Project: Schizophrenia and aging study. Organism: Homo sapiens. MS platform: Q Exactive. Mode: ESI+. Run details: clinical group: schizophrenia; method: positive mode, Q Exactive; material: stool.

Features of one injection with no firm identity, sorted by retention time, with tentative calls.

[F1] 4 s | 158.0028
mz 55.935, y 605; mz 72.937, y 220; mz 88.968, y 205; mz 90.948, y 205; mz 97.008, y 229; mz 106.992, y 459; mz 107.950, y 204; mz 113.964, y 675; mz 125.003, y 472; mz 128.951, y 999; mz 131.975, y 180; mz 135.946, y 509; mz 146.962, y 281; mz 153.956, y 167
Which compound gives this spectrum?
Reads as inorganic or metal-containing ion.

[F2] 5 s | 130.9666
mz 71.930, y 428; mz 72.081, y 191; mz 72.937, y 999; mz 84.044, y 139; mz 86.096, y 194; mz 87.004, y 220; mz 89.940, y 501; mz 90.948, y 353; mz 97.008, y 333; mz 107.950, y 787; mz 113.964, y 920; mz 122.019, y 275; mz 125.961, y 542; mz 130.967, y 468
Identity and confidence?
Likely iron adduct ion: FeC2H5NO2+.

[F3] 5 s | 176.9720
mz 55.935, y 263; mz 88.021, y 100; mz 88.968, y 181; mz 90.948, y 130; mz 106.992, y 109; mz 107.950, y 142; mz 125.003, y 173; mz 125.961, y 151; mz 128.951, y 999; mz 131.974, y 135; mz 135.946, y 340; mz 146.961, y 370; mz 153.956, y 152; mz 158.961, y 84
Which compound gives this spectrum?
Reads as inorganic or metal-containing ion.

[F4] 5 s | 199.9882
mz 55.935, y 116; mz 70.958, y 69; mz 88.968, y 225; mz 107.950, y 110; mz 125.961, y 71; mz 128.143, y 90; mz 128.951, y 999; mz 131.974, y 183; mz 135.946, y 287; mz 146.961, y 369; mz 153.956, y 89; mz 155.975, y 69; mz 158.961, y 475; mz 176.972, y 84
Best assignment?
Reads as inorganic or metal-containing ion.

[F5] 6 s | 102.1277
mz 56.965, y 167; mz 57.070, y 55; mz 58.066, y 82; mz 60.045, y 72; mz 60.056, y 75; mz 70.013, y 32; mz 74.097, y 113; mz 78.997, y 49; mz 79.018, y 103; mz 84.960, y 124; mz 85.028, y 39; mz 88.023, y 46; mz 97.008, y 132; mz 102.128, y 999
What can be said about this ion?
Ion C6H16N+, likely [M+H]+ of C6H15N; structure open.

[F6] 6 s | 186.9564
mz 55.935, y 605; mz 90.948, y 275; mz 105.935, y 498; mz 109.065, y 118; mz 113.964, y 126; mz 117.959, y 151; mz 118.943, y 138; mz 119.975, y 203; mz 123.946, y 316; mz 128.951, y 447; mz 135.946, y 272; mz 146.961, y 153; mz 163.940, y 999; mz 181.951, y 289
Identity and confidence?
Reads as inorganic or metal-containing ion.

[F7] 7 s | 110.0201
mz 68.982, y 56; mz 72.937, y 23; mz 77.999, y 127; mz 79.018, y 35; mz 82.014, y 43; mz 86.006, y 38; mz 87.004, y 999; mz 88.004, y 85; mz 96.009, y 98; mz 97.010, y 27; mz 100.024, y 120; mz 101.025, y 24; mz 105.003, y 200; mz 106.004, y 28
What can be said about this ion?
Likely magnesium adduct ion: MgC2H4N3O+.

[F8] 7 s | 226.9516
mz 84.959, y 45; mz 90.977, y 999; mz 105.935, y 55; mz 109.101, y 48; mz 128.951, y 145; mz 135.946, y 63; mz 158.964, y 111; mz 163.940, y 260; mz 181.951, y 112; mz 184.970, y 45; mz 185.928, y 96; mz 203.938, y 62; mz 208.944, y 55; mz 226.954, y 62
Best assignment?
Reads as inorganic or metal-containing ion.

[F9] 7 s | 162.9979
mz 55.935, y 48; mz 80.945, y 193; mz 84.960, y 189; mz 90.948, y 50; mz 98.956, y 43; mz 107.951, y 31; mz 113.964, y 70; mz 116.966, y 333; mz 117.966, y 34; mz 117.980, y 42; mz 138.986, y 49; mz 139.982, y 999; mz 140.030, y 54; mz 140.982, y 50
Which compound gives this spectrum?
Reads as inorganic or metal-containing ion.

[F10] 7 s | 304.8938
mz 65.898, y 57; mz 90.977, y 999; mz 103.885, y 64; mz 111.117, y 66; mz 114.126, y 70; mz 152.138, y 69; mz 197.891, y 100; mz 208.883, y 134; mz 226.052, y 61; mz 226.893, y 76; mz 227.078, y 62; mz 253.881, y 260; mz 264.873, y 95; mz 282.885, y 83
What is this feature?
Reads as inorganic or metal-containing ion.

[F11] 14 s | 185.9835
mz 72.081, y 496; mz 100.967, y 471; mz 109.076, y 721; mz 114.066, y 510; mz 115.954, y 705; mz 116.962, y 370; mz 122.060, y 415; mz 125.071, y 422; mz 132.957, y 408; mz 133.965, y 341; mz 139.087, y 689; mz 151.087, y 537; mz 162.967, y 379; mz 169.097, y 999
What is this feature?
Reads as inorganic or metal-containing ion. This scan alone may not settle the call.

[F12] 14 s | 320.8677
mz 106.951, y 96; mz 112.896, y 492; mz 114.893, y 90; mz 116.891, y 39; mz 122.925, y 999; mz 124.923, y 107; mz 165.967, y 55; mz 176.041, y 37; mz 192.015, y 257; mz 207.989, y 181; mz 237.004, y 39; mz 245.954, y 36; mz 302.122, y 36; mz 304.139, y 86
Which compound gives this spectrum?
Reads as inorganic or metal-containing ion.

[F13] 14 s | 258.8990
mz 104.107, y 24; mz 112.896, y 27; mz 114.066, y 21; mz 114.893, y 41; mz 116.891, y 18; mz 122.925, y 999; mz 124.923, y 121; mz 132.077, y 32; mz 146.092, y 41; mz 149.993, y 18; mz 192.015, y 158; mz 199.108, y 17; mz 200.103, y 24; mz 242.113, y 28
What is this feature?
Reads as inorganic or metal-containing ion.

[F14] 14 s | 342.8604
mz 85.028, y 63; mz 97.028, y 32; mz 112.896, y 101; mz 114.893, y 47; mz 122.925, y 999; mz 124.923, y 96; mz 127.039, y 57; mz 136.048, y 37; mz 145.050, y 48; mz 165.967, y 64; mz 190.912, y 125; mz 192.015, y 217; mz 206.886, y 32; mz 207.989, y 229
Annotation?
Reads as inorganic or metal-containing ion. This scan alone may not settle the call.

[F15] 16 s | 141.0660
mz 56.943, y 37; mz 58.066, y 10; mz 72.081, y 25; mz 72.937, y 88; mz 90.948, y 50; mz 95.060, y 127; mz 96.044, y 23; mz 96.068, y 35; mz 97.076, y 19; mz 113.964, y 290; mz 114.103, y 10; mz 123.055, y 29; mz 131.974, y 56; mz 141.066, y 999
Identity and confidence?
Best ion formula, uncertain: C6H9N2O2+.

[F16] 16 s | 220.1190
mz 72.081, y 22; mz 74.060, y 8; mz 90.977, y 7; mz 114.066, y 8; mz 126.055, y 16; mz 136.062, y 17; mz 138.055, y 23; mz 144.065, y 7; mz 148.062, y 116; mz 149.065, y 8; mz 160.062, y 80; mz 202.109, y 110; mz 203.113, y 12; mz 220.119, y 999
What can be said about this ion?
Tentatively Zeatin, CC(=CCNc1nc[nH]c2ncnc1-2)CO (C10H13N5O, [M+H]+).
Candidates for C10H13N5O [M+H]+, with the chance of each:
- Zeatin, CC(=CCNc1nc[nH]c2ncnc1-2)CO: 64%
- 1-(7H-purin-6-yl)piperidin-4-ol, OC1CCN(c2ncnc3nc[nH]c23)CC1: 3%
- other: 33%
Peaks:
- 220.119 = C10H14N5O+ precursor
- 202.109 = C10H12N5+ loss of H2O
- 160.062 = C7H6N5+ loss of C3H8O
- 148.062 = C6H6N5+ loss of C4H8O
- 136.062 = C5H6N5+ loss of C5H8O
- 114.066 = C4H8N3O+
- 74.060 = C3H8NO+
- 72.081 = C4H10N+

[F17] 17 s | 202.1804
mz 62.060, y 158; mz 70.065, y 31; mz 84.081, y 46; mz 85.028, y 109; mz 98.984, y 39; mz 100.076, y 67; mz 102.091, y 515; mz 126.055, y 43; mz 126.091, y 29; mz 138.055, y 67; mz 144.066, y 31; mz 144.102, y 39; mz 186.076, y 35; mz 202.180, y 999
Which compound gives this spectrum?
Ion C11H24NO2+, likely [M+H]+ of C11H23NO2; structure open.
Peaks:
- 202.180 = C11H24NO2+ precursor
- 144.102 = C7H14NO2+ loss of C4H10
- 102.091 = C5H12NO+
- 100.076 = C5H10NO+
- 85.028 = C4H5O2+
- 84.081 = C5H10N+
- 70.065 = C4H8N+
- 62.060 = C2H8NO+

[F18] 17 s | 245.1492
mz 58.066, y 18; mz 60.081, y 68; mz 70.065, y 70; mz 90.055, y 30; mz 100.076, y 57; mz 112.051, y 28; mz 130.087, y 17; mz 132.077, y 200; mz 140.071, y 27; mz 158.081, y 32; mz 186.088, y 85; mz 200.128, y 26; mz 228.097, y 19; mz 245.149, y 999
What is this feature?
Composition C11H21N2O4+; not identified further.

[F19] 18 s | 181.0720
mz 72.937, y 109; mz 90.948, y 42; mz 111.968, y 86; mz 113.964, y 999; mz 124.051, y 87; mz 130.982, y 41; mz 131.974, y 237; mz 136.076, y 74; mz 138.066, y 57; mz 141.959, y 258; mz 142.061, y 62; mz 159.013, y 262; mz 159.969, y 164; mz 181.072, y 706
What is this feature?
Composition C7H9N4O2+; not identified further. Much of the strong signal is not assigned to this ion.

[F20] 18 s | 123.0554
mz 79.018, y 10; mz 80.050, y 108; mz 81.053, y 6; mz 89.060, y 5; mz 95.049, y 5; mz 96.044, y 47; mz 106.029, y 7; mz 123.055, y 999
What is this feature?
Likely Nicotinamide, NC(=O)c1cccnc1 (C6H6N2O, [M+H]+). Likely class: Pyridines and derivatives.
Candidates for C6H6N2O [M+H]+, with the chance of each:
- Nicotinamide, NC(=O)c1cccnc1: 87%
- other: 13%
Peaks:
- 123.055 = C6H7N2O+ precursor
- 106.029 = C6H4NO+ loss of NH3
- 96.044 = C5H6NO+ loss of HCN
- 80.050 = C5H6N+ loss of HNCO
- 79.018 = C5H3O+ loss of CH4N2

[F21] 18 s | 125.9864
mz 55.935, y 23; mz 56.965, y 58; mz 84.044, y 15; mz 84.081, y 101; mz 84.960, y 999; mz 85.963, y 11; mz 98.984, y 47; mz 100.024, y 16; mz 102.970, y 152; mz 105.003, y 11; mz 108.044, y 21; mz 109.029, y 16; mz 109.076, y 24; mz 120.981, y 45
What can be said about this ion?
Likely calcium adduct ion: CaC3H4NO2+.

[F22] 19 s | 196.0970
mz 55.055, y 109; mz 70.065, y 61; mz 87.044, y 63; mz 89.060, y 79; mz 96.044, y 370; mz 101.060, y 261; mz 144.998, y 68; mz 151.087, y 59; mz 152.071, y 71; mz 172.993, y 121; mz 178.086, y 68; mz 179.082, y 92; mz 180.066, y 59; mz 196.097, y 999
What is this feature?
Best ion formula, uncertain: C10H14NO3+.
Peaks:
- 196.097 = C10H14NO3+ precursor
- 180.066 = C9H10NO3+ loss of CH4
- 178.086 = C10H12NO2+ loss of H2O
- 152.071 = C8H10NO2+ loss of C2H4O
- 101.060 = C5H9O2+ loss of C5H5NO
- 96.044 = C5H6NO+
- 89.060 = C4H9O2+
- 87.044 = C4H7O2+
- 70.065 = C4H8N+
- 55.055 = C4H7+

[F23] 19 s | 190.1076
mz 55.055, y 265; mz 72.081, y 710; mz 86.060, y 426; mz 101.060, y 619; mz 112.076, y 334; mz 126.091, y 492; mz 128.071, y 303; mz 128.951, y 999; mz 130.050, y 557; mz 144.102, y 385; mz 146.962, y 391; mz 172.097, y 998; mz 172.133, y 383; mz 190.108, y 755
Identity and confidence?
Composition C8H16NO4+; not identified further.
Peaks:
- 190.108 = C8H16NO4+ precursor
- 172.097 = C8H14NO3+ loss of H2O
- 144.102 = C7H14NO2+ loss of CH2O2
- 130.050 = C5H8NO3+ loss of C3H8O
- 128.071 = C6H10NO2+ loss of C2H6O2
- 126.091 = C7H12NO+ loss of CH2O2 + H2O
- 112.076 = C6H10NO+ loss of C2H6O3
- 101.060 = C5H9O2+ loss of C3H7NO2
- 86.060 = C4H8NO+
- 72.081 = C4H10N+
- 55.055 = C4H7+

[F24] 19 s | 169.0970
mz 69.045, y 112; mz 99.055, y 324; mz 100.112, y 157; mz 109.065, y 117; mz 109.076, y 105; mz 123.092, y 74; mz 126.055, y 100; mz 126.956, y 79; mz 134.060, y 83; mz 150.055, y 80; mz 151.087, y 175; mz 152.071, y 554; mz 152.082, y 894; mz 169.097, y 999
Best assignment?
Composition C8H13N2O2+; not identified further.
Peaks:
- 169.097 = C8H13N2O2+ precursor
- 152.071 = C8H10NO2+ loss of NH3
- 151.087 = C8H11N2O+ loss of H2O
- 134.060 = C8H8NO+ loss of H2O + NH3
- 126.055 = C6H8NO2+ loss of C2H5N
- 123.092 = C7H11N2+ loss of CH2O2
- 109.076 = C6H9N2+ loss of C2H4O2
- 109.065 = C7H9O+ loss of CH4N2O
- 99.055 = C4H7N2O+ loss of C4H6O
- 69.045 = C3H5N2+

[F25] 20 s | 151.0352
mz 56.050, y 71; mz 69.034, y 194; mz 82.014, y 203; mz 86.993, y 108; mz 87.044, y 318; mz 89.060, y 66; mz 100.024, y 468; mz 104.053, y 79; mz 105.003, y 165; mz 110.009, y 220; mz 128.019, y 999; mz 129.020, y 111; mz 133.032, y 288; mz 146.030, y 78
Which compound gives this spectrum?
Likely magnesium adduct ion: MgC5H7N2O2+. This scan alone may not settle the call.

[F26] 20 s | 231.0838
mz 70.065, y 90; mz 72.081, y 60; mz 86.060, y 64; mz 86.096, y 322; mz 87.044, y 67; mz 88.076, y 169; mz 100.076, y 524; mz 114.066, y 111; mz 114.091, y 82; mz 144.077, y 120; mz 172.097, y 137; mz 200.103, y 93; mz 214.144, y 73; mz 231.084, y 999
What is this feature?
Low-mass fragments fit 114.066 C4H8N3O+, 100.076 C5H10NO+, 88.076 C4H10NO+, 87.044 C4H7O2+, 86.060 C4H8NO+, 72.081 C4H10N+, 70.065 C4H8N+. Possible markers: 70.065 (proline immonium). Formula: undetermined. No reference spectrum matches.

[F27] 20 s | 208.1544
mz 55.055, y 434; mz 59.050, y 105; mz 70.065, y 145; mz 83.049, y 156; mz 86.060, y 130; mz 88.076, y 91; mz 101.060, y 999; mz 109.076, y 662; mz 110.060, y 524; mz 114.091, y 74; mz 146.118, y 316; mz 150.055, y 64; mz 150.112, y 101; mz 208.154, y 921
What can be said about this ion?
Best ion formula, uncertain: C9H22NO4+. This scan alone may not settle the call.
Peaks:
- 208.154 = C9H22NO4+ precursor
- 150.112 = C6H16NO3+ loss of C3H6O
- 146.118 = C7H16NO2+ loss of C2H6O2
- 114.091 = C6H12NO+ loss of C3H10O3
- 110.060 = C6H8NO+ loss of C3H14O3
- 101.060 = C5H9O2+
- 88.076 = C4H10NO+
- 86.060 = C4H8NO+
- 83.049 = C5H7O+
- 70.065 = C4H8N+
- 59.050 = C3H7O+
- 55.055 = C4H7+

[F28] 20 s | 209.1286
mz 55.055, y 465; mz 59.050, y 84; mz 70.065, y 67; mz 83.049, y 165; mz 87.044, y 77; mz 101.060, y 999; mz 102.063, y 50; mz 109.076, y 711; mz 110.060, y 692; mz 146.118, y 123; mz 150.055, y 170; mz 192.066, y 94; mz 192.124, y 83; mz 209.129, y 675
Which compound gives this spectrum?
Best ion formula, uncertain: C11H17N2O2+.
Peaks:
- 209.129 = C11H17N2O2+ precursor
- 150.055 = C8H8NO2+ loss of C3H9N
- 110.060 = C6H8NO+ loss of C5H9NO
- 109.076 = C6H9N2+
- 101.060 = C5H9O2+
- 87.044 = C4H7O2+
- 83.049 = C5H7O+
- 70.065 = C4H8N+
- 59.050 = C3H7O+
- 55.055 = C4H7+

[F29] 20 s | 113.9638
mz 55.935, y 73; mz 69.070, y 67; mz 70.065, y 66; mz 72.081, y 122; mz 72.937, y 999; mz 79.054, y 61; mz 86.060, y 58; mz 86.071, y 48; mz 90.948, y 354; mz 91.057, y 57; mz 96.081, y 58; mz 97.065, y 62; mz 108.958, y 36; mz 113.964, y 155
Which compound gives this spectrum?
Likely iron adduct ion: FeC2H4NO+.
